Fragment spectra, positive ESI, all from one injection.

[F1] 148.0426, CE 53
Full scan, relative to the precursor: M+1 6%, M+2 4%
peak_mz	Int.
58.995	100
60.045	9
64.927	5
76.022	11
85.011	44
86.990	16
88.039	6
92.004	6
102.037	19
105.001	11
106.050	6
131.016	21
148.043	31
[M+H]+ of C5H9NO2S, probably 2-methyl-1,3-thiazolidine-4-carboxylic acid, CC1NC(C(=O)O)CS1. Estimated probability 0.70. Retention time: 3.6 min.
Possible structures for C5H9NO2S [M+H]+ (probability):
2-methyl-1,3-thiazolidine-4-carboxylic acid, CC1NC(C(=O)O)CS1 0.70
none of these 0.30
Peak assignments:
58.995: C2H3S+ loss of C3H7NO2
60.045: C2H6NO+ loss of C3H4OS
76.022: C2H6NS+ loss of C3H4O2
85.011: C4H5S+ loss of CH5NO2
86.990: C3H3OS+ loss of C2H7NO
88.039: C3H6NO2+ loss of C2H4S
102.037: C4H8NS+ loss of CH2O2
105.001: C3H5O2S+ loss of C2H5N
131.016: C5H7O2S+ loss of NH3
148.043: C5H10NO2S+ (precursor)

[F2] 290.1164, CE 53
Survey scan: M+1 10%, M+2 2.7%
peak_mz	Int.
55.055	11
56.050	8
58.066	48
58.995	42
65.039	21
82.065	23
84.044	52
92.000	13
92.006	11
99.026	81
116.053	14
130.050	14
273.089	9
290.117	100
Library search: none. Ranked ion formulas (unconfirmed): C11H20N3O4S+, score 0.88. Top candidate: [M+H]+ of C11H19N3O4S. If C11H20N3O4S+: assigned ions: 130.050 C5H8NO3+, 116.053 C5H10NS+, 99.026 C5H7S+, 84.044 C4H6NO+, 82.065 C5H8N+, 65.039 C5H5+, 58.995 C2H3S+, 58.066 C3H8N+, 56.050 C3H6N+, 55.055 C4H7+. Neutral losses: NH3 to 273.089. Retention time: 2.9 min.

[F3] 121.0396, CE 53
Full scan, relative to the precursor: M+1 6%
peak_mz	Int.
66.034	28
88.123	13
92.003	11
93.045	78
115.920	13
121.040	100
Ion C6H5N2O+, likely [M+H]+ of C6H4N2O; structure open. Estimated probability 0.90. Retention time: 4.4 min.
Peak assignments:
66.034: C4H4N+ loss of C2HNO
93.045: C5H5N2+ loss of CO
121.040: C6H5N2O+ (precursor)

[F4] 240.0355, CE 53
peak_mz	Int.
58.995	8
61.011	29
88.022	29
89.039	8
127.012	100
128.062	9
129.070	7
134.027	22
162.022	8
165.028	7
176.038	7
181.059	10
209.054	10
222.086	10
Ion formula probably C7H14NO4S2+. The spectrum may be mixed. Retention time: 3.4 min.

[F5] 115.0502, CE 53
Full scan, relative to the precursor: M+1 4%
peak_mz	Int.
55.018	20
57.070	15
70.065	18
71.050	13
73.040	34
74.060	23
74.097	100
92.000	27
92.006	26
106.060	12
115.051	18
Ion formula probably C4H7N2O2+. Some main peaks are unassigned, so the spectrum may be mixed. Retention time: 3.7 min.

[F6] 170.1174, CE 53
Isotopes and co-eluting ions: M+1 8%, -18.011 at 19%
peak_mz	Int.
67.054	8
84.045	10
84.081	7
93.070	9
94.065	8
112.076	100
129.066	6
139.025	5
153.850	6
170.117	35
Ion C9H16NO2+, likely [M+H]+ of C9H15NO2; structure open. Estimated probability 0.83. Retention time: 3.9 min.
Possible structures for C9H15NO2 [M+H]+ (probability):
C=CC1NCC2OC(C)(C)OC12 0.06
4,4-dimethyl-3,5-dioxa-8-azatricyclo[5.2.1.02,6]decane, CC1(C)OC2C3CNC(C3)C2O1 0.04
none of these 0.90
Peak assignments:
67.054: C5H7+
84.045: C4H6NO+ loss of C5H10O
84.081: C5H10N+ loss of C4H6O2
93.070: C7H9+ loss of C2H7NO2
94.065: C6H8N+ loss of C3H8O2
112.076: C6H10NO+ loss of C3H6O
170.117: C9H16NO2+ (precursor)

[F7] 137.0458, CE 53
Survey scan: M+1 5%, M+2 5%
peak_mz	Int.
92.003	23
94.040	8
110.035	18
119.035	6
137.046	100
Ion C5H5N4O+, likely [M+H]+ of C5H4N4O; structure open. Estimated probability 0.95. Retention time: 3.1 min.
Possible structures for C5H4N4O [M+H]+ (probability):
Hypoxanthine, Oc1ncnc2nc[nH]c12 0.36
Allopurinol, Oc1ncnc2n[nH]cc12 0.14
none of these 0.50
Peak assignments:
94.040: C4H4N3+ loss of HNCO
110.035: C4H4N3O+ loss of HCN
119.035: C5H3N4+ loss of H2O
137.046: C5H5N4O+ (precursor)

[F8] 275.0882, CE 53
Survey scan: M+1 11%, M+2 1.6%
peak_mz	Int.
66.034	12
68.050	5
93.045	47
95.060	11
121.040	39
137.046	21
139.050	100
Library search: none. Ranked ion formulas (unconfirmed): C11H19N2O2S2+, score 0.26. Small ions: 139.050 C6H7N2O2+, 137.046 C5H5N4O+, 95.060 C5H7N2+, 93.045 C5H5N2+, 66.034 C4H4N+. Retention time: 4.4 min.

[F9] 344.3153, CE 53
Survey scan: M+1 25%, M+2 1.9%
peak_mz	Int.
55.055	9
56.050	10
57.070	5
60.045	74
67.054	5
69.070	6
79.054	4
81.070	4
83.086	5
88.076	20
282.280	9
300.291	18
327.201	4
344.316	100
Ion formula probably C20H42NO3+. Estimated probability 0.74. Retention time: 4.4 min.
Possible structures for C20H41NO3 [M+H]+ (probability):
4-(hydroxymethyl)-2-methyl-6-tetradecyl-1,3-oxazinan-5-ol, CCCCCCCCCCCCCCC1OC(C)NC(CO)C1O 0.07
none of these 0.93
Peak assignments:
55.055: C4H7+
56.050: C3H6N+
57.070: C4H9+
60.045: C2H6NO+
67.054: C5H7+
69.070: C5H9+
79.054: C6H7+
81.070: C6H9+
83.086: C6H11+
88.076: C4H10NO+
282.280: C18H36NO+ loss of C2H6O2
300.291: C18H38NO2+ loss of C2H4O
344.316: C20H42NO3+ (precursor)

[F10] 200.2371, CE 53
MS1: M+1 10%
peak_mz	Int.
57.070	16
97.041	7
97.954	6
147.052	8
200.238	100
Ion formula C13H30N+; adduct and structure open. Retention time: 3.8 min.

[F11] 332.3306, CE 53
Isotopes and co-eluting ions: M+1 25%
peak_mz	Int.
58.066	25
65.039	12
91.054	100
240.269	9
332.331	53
Likely Benzyl-dimethyl-tetradecylammonium, CCCCCCCCCCCCCC[N+](C)(C)Cc1ccccc1 or a close isomer (C23H42N, [M]+). Estimated probability 0.84. Retention time: 3.2 min.
Possible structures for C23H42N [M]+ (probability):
Benzyl-dimethyl-tetradecylammonium, CCCCCCCCCCCCCC[N+](C)(C)Cc1ccccc1 0.48
none of these 0.52
Peak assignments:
58.066: C3H8N+
65.039: C5H5+
91.054: C7H7+
240.269: C16H34N+ loss of C7H8
332.331: C23H42N+ (precursor)

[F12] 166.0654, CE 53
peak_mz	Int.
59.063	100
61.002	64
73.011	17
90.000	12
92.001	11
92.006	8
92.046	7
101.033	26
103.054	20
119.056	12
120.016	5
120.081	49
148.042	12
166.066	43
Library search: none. Formula: undetermined. Retention time: 3.2 min.

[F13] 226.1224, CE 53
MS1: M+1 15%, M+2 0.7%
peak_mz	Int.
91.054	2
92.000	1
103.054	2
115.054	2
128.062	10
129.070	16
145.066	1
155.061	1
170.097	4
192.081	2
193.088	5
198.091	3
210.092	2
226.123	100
Ion C15H16NO+, likely [M+H]+ of C15H15NO; structure open. Estimated probability 0.84. Retention time: 4.0 min.
Peak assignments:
91.054: C7H7+
103.054: C8H7+
115.054: C9H7+
128.062: C10H8+•
129.070: C10H9+ loss of C5H7NO
145.066: C10H9O+ loss of C5H7N
170.097: C12H12N+ loss of C3H4O
192.081: C14H10N+ loss of CH6O
193.088: C14H11N+•
198.091: C13H12NO+ loss of C2H4
210.092: C14H12NO+ loss of CH4
226.123: C15H16NO+ (precursor)

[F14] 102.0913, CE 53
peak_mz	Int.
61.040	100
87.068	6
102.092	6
Ion formula probably C5H12NO+. Some main peaks are unassigned, so the spectrum may be mixed. The spectrum may be mixed. Retention time: 4.1 min.

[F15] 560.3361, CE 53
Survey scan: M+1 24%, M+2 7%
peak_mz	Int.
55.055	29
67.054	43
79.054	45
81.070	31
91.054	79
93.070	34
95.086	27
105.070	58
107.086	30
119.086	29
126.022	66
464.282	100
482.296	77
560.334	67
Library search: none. Formula: undetermined. Small ions: 119.086 C9H11+, 107.086 C8H11+, 105.070 C8H9+, 95.086 C7H11+, 93.070 C7H9+, 91.054 C7H7+, 81.070 C6H9+, 79.054 C6H7+, 67.054 C5H7+, 55.055 C4H7+. Retention time: 3.3 min.

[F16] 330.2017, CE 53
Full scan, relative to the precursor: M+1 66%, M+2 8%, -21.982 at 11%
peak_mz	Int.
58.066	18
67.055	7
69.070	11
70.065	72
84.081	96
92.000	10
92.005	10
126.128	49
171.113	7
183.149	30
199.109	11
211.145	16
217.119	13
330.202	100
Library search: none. Formula: undetermined. Small ions: 171.113 C8H15N2O2+, 126.128 C8H16N+, 84.081 C5H10N+, 70.065 C4H8N+, 69.070 C5H9+, 67.055 C5H7+, 58.066 C3H8N+. Retention time: 2.9 min.

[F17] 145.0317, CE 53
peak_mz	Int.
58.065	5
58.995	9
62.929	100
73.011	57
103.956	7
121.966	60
Ion formula C6H9O2S+; adduct and structure open. Another ion of the same compound would help confirm this. Some main peaks are unassigned, so the spectrum may be mixed. The spectrum may be mixed. Retention time: 2.9 min.

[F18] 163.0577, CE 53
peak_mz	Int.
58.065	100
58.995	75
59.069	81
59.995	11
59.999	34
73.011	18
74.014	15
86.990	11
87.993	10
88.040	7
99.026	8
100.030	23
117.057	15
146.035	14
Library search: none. Formula: undetermined. Small ions: 88.040 C3H6NO2+, 58.065 C3H8N+. The spectrum may be mixed. Retention time: 2.9 min.

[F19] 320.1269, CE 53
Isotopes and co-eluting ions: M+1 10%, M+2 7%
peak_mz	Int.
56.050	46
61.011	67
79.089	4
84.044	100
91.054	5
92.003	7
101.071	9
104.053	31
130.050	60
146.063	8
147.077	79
Likely N-acetyl-methionyl-glutamine, CSCCC(NC(C)=O)C(=O)NC(CCC(N)=O)C(=O)O or a close isomer (C12H21N3O5S, [M+H]+). Likely class: Carboxylic acids and derivatives. Estimated probability 0.77. Retention time: 3.4 min.
Possible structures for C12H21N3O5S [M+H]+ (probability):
N-acetyl-methionyl-glutamine, CSCCC(NC(C)=O)C(=O)NC(CCC(N)=O)C(=O)O 0.77
none of these 0.23
Peak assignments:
56.050: C3H6N+
61.011: C2H5S+
84.044: C4H6NO+
91.054: C7H7+
101.071: C4H9N2O+
104.053: C4H10NS+
130.050: C5H8NO3+
146.063: C6H12NOS+
147.077: C5H11N2O3+

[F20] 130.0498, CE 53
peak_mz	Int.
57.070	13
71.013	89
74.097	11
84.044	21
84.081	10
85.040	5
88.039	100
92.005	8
Ion C5H8NO3+, likely [M+H]+ of C5H7NO3; structure open. Estimated probability 0.88. The spectrum may be mixed. Retention time: 2.7 min.
Peak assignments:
71.013: C3H3O2+ loss of C2H5NO
84.044: C4H6NO+ loss of CH2O2
88.039: C3H6NO2+ loss of C2H2O

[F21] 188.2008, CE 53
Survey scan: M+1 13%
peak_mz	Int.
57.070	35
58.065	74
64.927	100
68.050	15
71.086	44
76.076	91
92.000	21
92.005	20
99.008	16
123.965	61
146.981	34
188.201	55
Ion formula C11H26NO+; adduct and structure open. Retention time: 4.3 min.

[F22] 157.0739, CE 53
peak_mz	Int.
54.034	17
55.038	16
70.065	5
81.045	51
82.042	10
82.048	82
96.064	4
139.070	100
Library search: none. Formula: undetermined. Small ions: 81.045 C4H5N2+, 54.034 C3H4N+. The spectrum may be mixed. Retention time: 3.0 min.

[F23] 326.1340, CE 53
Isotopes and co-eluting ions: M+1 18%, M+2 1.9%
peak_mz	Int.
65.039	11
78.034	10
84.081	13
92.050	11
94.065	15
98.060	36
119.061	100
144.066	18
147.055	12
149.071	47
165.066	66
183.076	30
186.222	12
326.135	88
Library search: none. Ranked ion formulas (unconfirmed): C14H20N3O6+, score 0.15. Small ions: 144.066 C6H10NO3+, 119.061 C7H7N2+, 98.060 C5H8NO+, 94.065 C6H8N+, 92.050 C6H6N+, 84.081 C5H10N+, 78.034 C5H4N+, 65.039 C5H5+. Retention time: 2.9 min.

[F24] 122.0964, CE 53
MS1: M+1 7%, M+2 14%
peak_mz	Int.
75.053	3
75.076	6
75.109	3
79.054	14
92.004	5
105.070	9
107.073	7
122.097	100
Ion C8H12N+, likely [M+H]+ of C8H11N; structure open. Estimated probability 0.85. Retention time: 4.1 min.
Possible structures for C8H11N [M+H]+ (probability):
2,6-Xylidine, Cc1cccc(C)c1N 0.22
3,5-Xylidine, Cc1cc(C)cc(N)c1 0.09
2,5-Xylidine, Cc1ccc(C)c(N)c1 0.08
2,3-Xylidine, Cc1cccc(N)c1C 0.07
3,4-Dimethylaniline, Cc1ccc(N)cc1C 0.07
none of these 0.47
Peak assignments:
79.054: C6H7+ loss of C2H5N
105.070: C8H9+ loss of NH3
107.073: C7H9N+•
122.097: C8H12N+ (precursor)

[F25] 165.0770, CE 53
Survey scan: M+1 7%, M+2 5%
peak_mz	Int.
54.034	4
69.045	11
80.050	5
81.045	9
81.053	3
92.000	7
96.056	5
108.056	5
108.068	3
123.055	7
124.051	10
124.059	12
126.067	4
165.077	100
Ion formula C7H9N4O+; adduct and structure open. Estimated probability 1.00. Retention time: 3.4 min.
Peak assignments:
54.034: C3H4N+
69.045: C3H5N2+ loss of C4H4N2O
80.050: C5H6N+ loss of C2H3N3O
81.045: C4H5N2+ loss of C3H4N2O
92.000: C4N2O+•
96.056: C4H6N3+ loss of C3H3NO
108.056: C5H6N3+ loss of C2H3NO
108.068: C6H8N2+•
123.055: C6H7N2O+ loss of CH2N2
124.051: C5H6N3O+ loss of C2H3N
126.067: C5H8N3O+ loss of C2HN
165.077: C7H9N4O+ (precursor)

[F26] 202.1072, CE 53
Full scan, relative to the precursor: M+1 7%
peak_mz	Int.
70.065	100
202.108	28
Ion formula probably C9H16NO4+. Estimated probability 0.88. Retention time: 2.6 min.
Peak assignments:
70.065: C4H8N+
202.108: C9H16NO4+ (precursor)

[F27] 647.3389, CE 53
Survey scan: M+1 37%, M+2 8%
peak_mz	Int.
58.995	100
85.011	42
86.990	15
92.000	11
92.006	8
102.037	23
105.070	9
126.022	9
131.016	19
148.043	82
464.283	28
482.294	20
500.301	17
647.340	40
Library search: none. Formula: undetermined. Small ions: 105.070 C8H9+. Retention time: 3.7 min.

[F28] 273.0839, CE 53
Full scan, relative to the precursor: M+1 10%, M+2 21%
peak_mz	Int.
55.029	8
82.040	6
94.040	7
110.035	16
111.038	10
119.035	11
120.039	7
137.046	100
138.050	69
Ion formula probably C10H9N8O2+. Estimated probability 0.55. Retention time: 4.5 min.
Peak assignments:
55.029: C2H3N2+
82.040: C3H4N3+
94.040: C4H4N3+
110.035: C4H4N3O+
119.035: C5H3N4+
137.046: C5H5N4O+

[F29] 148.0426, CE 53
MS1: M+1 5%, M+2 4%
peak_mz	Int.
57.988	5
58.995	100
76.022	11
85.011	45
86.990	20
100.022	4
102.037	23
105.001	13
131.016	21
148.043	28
[M+H]+ of C5H9NO2S, probably 2-methyl-1,3-thiazolidine-4-carboxylic acid, CC1NC(C(=O)O)CS1. Estimated probability 0.71. Retention time: 3.9 min.
Possible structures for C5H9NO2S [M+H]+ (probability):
2-methyl-1,3-thiazolidine-4-carboxylic acid, CC1NC(C(=O)O)CS1 0.71
none of these 0.29
Peak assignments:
58.995: C2H3S+ loss of C3H7NO2
76.022: C2H6NS+ loss of C3H4O2
85.011: C4H5S+ loss of CH5NO2
86.990: C3H3OS+ loss of C2H7NO
100.022: C4H6NS+ loss of CH4O2
102.037: C4H8NS+ loss of CH2O2
105.001: C3H5O2S+ loss of C2H5N
131.016: C5H7O2S+ loss of NH3
148.043: C5H10NO2S+ (precursor)

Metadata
Source: Mus musculus
Acquired on: Thermo Q Exactive Orbitrap
This injection: treatment: vehicle (saline); time: 4 h after injection; material: duodenum intestinal content; sample source: Intestinal content; chromatography: HILIC; Merck SeQuant ZIC-HILIC (150 x 2.1 mm, 5 µm); treatment group: Vehicle
Project: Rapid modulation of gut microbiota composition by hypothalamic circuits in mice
